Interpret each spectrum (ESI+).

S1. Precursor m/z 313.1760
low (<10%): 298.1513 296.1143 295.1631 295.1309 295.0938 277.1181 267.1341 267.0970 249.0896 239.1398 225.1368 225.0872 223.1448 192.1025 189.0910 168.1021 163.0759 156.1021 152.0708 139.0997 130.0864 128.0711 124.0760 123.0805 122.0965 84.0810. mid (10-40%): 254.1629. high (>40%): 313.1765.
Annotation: Fragments with one fitting formula: 156.1021 C8H14NO2+, 130.0864 C6H12NO2+, 124.0760 C7H10NO+. Observed at 83 s.

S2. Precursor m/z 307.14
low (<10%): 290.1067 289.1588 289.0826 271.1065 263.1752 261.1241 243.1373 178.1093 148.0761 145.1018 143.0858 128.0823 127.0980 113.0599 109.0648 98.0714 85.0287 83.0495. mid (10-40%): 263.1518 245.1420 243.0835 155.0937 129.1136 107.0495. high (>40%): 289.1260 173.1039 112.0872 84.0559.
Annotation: Fragments with one fitting formula: 129.1136 C5H13N4+, 127.0980 C5H11N4+, 112.0872 C5H10N3+, 107.0495 C7H7O+, 98.0714 C4H8N3+, 84.0559 C3H6N3+. Observed at 93 s.

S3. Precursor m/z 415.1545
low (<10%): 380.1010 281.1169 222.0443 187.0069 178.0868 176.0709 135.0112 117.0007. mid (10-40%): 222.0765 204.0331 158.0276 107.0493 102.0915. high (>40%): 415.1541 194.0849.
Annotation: Fragments with one fitting formula: 107.0493 C7H7O+, 102.0915 C5H12NO+. Observed at 101 s.

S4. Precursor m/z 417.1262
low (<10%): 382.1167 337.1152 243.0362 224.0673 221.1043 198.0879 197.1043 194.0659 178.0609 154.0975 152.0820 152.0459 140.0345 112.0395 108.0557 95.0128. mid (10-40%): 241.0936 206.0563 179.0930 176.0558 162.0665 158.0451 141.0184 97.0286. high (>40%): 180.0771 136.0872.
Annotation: Fragments with one fitting formula: 158.0451 C6H8NO4+, 154.0975 C7H12N3O+, 152.0820 C7H10N3O+, 136.0872 C7H10N3+, 108.0557 C5H6N3+, 97.0286 C5H5O2+. Observed at 107 s.

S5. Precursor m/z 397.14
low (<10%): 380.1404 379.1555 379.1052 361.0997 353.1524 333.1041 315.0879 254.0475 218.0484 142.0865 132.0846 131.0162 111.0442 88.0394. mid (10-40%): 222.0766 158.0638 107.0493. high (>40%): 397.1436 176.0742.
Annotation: Fragments with one fitting formula: 142.0865 C7H12NO2+, 107.0493 C7H7O+. Observed at 109 s.

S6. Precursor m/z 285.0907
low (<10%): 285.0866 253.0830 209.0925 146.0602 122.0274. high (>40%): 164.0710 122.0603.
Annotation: Fragments with one fitting formula: 122.0603 C7H8NO+. Observed at 120 s.

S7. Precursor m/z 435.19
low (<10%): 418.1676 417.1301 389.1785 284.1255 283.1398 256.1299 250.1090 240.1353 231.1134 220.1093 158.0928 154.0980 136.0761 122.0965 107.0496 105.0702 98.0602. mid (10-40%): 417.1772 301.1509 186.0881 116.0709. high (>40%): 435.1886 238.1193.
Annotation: Fragments with one fitting formula: 116.0709 C5H10NO2+, 107.0496 C7H7O+, 105.0702 C8H9+. Observed at 128 s.

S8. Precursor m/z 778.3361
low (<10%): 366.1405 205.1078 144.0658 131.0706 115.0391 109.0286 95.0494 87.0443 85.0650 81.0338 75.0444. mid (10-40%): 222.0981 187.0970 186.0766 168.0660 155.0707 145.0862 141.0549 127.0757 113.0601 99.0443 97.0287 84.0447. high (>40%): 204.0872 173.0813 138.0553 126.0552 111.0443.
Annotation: Fragments with one fitting formula: 173.0813 C8H13O4+, 168.0660 C8H10NO3+, 155.0707 C8H11O3+, 145.0862 C7H13O3+, 144.0658 C6H10NO3+, 141.0549 C7H9O3+, 138.0553 C7H8NO2+, 131.0706 C6H11O3+, 127.0757 C7H11O2+, 126.0552 C6H8NO2+, 115.0391 C5H7O3+, 113.0601 C6H9O2+, 111.0443 C6H7O2+, 109.0286 C6H5O2+, 99.0443 C5H7O2+, 97.0287 C5H5O2+, 95.0494 C6H7O+, 84.0447 C4H6NO+, 81.0338 C5H5O+, 75.0444 C3H7O2+. Observed at 141 s.

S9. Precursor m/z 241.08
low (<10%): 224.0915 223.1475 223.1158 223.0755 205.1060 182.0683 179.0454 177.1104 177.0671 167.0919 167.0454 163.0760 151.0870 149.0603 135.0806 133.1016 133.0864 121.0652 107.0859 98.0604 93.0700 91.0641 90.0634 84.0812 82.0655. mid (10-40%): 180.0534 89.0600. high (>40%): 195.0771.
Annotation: Fragments with one fitting formula: 98.0604 C5H8NO+, 89.0600 C4H9O2+. Observed at 142 s.

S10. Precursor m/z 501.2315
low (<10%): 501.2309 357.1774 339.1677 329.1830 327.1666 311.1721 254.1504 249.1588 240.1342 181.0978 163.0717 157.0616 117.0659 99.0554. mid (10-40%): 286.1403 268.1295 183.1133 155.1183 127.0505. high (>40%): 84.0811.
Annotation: Fragments with one fitting formula: 155.1183 C8H15N2O+, 127.0505 C5H7N2O2+, 84.0811 C5H10N+. Possible markers: 84.0811 (lysine or pipecolate immonium). Observed at 147 s.

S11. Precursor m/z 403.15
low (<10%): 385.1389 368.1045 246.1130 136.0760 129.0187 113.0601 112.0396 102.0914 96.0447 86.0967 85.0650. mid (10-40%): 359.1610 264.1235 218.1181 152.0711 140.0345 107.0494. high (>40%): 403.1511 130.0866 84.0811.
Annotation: Fragments with one fitting formula: 152.0711 C8H10NO2+, 140.0345 C6H6NO3+, 130.0866 C6H12NO2+, 107.0494 C7H7O+, 102.0914 C5H12NO+, 96.0447 C5H6NO+, 85.0650 C5H9O+, 84.0811 C5H10N+. Possible markers: 84.0811 (lysine or pipecolate immonium). Observed at 152 s.

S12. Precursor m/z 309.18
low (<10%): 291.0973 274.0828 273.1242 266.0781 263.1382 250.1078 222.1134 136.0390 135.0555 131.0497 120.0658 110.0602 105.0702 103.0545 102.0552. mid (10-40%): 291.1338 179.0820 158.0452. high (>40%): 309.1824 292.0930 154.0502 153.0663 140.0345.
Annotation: Fragments with one fitting formula: 158.0452 C6H8NO4+, 154.0502 C7H8NO3+, 153.0663 C7H9N2O2+, 140.0345 C6H6NO3+, 105.0702 C8H9+, 102.0552 C4H8NO2+. Observed at 152 s.

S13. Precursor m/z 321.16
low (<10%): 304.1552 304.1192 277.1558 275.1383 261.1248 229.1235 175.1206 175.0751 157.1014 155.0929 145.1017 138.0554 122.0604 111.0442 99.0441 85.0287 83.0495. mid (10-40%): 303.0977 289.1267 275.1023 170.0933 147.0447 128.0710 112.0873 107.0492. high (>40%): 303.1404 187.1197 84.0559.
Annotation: Fragments with one fitting formula: 155.0929 C6H11N4O+, 145.1017 C11H13+, 138.0554 C7H8NO2+, 128.0710 C6H10NO2+, 122.0604 C7H8NO+, 112.0873 C5H10N3+, 111.0442 C6H7O2+, 107.0492 C7H7O+, 99.0441 C5H7O2+, 85.0287 C4H5O2+, 84.0559 C3H6N3+, 83.0495 C5H7O+. Observed at 153 s.

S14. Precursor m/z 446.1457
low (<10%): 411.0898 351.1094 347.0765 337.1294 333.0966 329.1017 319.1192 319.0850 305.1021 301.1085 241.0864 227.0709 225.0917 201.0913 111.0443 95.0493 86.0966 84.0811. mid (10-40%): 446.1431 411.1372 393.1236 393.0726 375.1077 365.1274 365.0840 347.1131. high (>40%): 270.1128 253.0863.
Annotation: Fragments with one fitting formula: 84.0811 C5H10N+. Observed at 153 s.

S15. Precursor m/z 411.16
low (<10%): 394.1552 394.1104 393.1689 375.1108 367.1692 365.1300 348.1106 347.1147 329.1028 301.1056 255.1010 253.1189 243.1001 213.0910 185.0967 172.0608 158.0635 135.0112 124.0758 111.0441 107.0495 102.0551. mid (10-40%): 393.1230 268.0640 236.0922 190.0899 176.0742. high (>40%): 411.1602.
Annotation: Fragments with one fitting formula: 124.0758 C7H10NO+, 111.0441 C6H7O2+, 107.0495 C7H7O+, 102.0551 C4H8NO2+. Observed at 158 s.

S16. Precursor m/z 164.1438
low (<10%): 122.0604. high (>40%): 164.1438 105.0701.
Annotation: Fragments with one fitting formula: 105.0701 C8H9+. Observed at 159 s.

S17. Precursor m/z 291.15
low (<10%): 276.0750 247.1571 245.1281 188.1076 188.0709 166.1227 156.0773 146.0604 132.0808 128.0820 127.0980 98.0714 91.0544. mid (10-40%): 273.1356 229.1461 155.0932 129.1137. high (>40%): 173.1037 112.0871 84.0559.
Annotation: Fragments with one fitting formula: 173.1037 C6H13N4O2+, 155.0932 C6H11N4O+, 129.1137 C5H13N4+, 127.0980 C5H11N4+, 112.0871 C5H10N3+, 98.0714 C4H8N3+, 91.0544 C7H7+, 84.0559 C3H6N3+. Observed at 167 s.

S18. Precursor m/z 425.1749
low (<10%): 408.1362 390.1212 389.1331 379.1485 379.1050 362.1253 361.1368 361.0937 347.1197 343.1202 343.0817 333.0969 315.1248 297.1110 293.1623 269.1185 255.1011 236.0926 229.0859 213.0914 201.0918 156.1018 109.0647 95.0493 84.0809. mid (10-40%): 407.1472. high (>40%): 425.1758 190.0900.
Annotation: No confident match or formula. Observed at 170 s.

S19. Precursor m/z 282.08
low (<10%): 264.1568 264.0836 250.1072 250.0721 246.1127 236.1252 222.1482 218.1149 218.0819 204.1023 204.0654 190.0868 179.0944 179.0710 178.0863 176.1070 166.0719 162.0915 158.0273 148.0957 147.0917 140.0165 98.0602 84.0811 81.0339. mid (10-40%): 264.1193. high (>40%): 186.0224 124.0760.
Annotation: Fragments with one fitting formula: 124.0760 C7H10NO+. Observed at 174 s.

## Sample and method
Source given for the study: environmental samples
Instrument: Q Exactive
Preparation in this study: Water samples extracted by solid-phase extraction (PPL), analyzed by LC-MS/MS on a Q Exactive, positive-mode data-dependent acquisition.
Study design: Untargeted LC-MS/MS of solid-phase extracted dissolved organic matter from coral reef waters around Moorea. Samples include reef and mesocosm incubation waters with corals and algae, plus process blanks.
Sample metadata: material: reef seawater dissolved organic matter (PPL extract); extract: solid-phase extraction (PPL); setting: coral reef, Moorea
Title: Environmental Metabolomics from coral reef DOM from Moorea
